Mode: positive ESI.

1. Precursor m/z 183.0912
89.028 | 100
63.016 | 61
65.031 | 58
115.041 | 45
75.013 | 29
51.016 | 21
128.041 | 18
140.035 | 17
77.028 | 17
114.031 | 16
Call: Tentative composition C12H11N2+. A better scan would help confirm this. Some main peaks are unassigned, so the spectrum may be mixed. Retention 67 s.

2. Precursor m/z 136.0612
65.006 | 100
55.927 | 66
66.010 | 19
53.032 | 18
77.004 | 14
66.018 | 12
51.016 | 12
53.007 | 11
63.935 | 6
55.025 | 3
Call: Tentative composition C5H6N5+. Some main peaks are unassigned, so the spectrum may be mixed. Retention 67 s.

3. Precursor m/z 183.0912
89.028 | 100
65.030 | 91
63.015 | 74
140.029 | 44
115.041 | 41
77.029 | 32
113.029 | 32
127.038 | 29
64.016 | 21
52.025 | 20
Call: Tentative composition C12H11N2+. A better scan would help confirm this. Some main peaks are unassigned, so the spectrum may be mixed. Retention 68 s.

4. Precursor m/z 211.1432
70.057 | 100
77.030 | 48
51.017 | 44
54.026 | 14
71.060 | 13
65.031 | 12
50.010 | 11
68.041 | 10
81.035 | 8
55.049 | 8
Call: Tentative composition C11H19N2O2+. A better scan would help confirm this. Some main peaks are unassigned, so the spectrum may be mixed. Retention 71 s.

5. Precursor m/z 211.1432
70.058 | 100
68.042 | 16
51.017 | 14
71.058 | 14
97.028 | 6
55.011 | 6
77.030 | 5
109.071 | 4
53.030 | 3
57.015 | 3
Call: Composition C11H19N2O2+; not identified further. A better scan would help confirm this. Some main peaks are unassigned, so the spectrum may be mixed. Retention 71 s.

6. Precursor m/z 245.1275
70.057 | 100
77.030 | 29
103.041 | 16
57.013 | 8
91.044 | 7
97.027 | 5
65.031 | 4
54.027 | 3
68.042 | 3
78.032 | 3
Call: Tentative composition C14H17N2O2+. A better scan would help confirm this. Some main peaks are unassigned, so the spectrum may be mixed. Retention 71 s.

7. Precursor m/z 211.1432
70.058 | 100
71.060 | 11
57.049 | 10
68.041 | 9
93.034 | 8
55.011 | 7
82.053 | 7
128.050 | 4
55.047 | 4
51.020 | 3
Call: Composition C11H19N2O2+; not identified further. A better scan would help confirm this. Some main peaks are unassigned, so the spectrum may be mixed. Retention 72 s.

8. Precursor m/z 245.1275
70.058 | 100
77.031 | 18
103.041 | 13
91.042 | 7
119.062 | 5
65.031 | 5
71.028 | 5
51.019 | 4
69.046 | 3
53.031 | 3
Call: Tentative composition C14H17N2O2+. A better scan would help confirm this. Some main peaks are unassigned, so the spectrum may be mixed. Retention 72 s.

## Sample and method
Source: Antarctic bacteria
MS platform: Agilent QTOF
Study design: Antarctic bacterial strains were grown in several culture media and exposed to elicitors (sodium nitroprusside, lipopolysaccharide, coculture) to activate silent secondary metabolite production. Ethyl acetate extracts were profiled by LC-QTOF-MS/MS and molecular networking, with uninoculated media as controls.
Treatment: sodium nitroprusside (SNP)
Medium: CGA
Dataset: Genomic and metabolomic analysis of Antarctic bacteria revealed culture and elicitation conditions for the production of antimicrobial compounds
Keywords: Metabolome, Antarctic, Bacteria
